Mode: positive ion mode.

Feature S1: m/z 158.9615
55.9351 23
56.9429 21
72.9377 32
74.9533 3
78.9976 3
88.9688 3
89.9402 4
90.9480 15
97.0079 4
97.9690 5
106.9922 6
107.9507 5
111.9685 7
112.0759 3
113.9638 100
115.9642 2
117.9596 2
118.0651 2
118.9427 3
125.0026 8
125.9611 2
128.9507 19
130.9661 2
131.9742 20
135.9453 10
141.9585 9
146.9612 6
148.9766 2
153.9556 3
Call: Likely inorganic or metal-containing ion. Eluted at 46 s.

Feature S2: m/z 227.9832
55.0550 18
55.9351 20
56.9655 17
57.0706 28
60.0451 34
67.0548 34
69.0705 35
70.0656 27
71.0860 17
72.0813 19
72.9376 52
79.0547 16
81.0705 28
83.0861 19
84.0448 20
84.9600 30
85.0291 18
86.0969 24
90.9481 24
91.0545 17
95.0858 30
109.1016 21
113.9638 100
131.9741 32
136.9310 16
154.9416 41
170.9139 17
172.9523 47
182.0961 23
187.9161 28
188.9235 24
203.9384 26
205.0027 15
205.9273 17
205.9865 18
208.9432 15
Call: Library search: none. No confident formula. Low-mass fragments fit 60.0451 C2H6NO+. Eluted at 44 s.

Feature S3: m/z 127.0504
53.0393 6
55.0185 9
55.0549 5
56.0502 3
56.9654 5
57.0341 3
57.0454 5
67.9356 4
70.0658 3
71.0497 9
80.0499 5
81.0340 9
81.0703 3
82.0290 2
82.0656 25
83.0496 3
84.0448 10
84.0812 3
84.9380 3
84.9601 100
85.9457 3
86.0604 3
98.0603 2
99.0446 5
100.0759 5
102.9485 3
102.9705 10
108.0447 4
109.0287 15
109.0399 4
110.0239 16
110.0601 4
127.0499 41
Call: Likely formula C5H6N2O2 ([M+H]+, ion C5H7N2O2+). Eluted at 48 s.

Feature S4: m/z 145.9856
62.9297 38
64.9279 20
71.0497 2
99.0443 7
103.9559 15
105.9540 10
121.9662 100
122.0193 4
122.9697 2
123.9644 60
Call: Likely inorganic or metal-containing ion. Eluted at 47 s.

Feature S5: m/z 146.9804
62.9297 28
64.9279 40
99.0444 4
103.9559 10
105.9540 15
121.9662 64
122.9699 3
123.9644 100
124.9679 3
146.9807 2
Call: Likely inorganic or metal-containing ion. Eluted at 42 s.

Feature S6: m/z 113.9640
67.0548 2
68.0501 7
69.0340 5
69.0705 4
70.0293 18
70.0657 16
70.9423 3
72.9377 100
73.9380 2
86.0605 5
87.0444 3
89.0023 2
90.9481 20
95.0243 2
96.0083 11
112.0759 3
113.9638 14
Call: Reads as iron adduct ion (FeC2H4NO+). This scan alone may not settle the call. Eluted at 41 s.

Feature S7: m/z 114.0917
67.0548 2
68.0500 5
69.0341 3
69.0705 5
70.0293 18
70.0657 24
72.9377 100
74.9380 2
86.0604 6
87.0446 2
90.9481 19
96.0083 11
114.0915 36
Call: Likely formula C6H11NO ([M+H]+, ion C6H12NO+). Eluted at 47 s.

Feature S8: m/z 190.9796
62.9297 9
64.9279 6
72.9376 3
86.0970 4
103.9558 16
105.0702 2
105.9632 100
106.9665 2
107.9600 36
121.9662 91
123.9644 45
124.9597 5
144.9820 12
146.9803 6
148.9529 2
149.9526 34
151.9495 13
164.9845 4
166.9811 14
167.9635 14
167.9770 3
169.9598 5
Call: Likely inorganic or metal-containing ion. Eluted at 47 s.

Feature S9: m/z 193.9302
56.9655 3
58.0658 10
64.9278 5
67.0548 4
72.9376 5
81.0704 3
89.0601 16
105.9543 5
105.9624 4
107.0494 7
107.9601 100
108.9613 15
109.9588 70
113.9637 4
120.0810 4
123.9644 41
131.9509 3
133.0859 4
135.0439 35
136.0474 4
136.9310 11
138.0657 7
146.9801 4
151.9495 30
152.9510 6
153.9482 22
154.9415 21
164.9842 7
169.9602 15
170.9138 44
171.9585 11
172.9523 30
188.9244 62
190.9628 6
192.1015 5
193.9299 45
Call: Likely inorganic or metal-containing ion. Eluted at 42 s.

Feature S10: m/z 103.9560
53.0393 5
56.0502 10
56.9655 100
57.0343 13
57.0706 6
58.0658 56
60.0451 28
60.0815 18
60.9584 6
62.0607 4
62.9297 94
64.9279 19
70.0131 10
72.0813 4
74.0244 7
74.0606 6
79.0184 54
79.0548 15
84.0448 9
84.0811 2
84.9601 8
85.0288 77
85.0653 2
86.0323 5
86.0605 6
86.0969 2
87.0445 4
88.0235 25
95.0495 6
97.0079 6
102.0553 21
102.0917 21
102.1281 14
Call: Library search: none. No confident formula. Eluted at 46 s.

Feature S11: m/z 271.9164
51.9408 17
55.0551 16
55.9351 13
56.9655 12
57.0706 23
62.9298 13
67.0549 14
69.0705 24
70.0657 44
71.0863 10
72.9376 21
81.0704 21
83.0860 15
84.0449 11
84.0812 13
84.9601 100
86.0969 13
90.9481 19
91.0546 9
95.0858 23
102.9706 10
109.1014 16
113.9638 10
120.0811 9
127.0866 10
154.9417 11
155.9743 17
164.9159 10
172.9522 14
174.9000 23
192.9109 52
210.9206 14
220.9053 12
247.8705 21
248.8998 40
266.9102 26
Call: Likely inorganic or metal-containing ion. This scan alone may not settle the call. Eluted at 43 s.

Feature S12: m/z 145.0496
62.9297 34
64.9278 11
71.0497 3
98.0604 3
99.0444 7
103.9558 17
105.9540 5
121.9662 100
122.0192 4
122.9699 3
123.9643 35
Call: Ion formula C6H9O4+; adduct and structure open. Some main peaks are unassigned, so the spectrum may be mixed. Eluted at 42 s.

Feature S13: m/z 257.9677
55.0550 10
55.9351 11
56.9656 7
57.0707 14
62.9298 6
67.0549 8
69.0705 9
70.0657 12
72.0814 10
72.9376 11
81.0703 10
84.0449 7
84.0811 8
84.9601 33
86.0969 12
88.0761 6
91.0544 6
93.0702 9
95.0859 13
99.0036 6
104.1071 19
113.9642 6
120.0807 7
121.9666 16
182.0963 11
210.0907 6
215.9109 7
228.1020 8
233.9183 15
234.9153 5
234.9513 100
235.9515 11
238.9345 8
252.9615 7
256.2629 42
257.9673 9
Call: Likely inorganic or metal-containing ion. This scan alone may not settle the call. Eluted at 40 s.

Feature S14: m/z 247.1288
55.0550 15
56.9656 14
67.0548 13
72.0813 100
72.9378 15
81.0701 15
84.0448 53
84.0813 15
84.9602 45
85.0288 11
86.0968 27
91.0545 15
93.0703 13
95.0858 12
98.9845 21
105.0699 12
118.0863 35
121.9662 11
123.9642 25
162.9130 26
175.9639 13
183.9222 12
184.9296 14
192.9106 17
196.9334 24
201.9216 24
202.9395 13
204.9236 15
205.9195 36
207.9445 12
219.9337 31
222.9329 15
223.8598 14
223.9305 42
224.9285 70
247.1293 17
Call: Best ion formula, uncertain: C10H19N2O5+. Some main peaks are unassigned, so the spectrum may be mixed. Eluted at 40 s.

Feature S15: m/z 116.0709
55.0549 11 C4H7+ (loss of CH3NO2)
58.0658 6 C3H8N+ (loss of C2H2O2)
59.0498 4 C3H7O+ (loss of C2H3NO)
59.0736 5
68.0501 4
69.0342 4 C4H5O+ (loss of CH5NO)
69.0704 6
70.0657 100 C4H8N+ (loss of CH2O2)
71.0497 4
71.0690 5
72.0450 2
72.0813 83 C4H10N+ (loss of CO2)
72.9376 12
73.9381 5
74.0242 9 C2H4NO2+ (loss of C3H6)
74.9382 9
76.9335 3
79.0548 2
86.0604 6 C4H8NO+ (loss of CH2O)
87.0444 6 C4H7O2+ (loss of CH3N)
87.0557 2
88.0762 4
90.9480 3
98.0602 2
113.9639 5
114.0551 8
114.0664 6
114.0915 36
116.0707 23 precursor
Call: [M+H]+ of C5H9NO2; best candidate, uncertain: Proline, O=C(O)C1CCCN1. Likely class: Carboxylic acids and derivatives. Eluted at 47 s.
Structure candidates for C5H9NO2 [M+H]+, most likely first: Proline, O=C(O)C1CCCN1: 67%; 2-imino-3-methylbutanoic acid, CC(C)C(=N)C(=O)O: 4%; 2-(prop-1-enylamino)acetic acid, CC=CNCC(=O)O: 3%; not listed: 26%

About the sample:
MS platform: Q Exactive Plus
Preparation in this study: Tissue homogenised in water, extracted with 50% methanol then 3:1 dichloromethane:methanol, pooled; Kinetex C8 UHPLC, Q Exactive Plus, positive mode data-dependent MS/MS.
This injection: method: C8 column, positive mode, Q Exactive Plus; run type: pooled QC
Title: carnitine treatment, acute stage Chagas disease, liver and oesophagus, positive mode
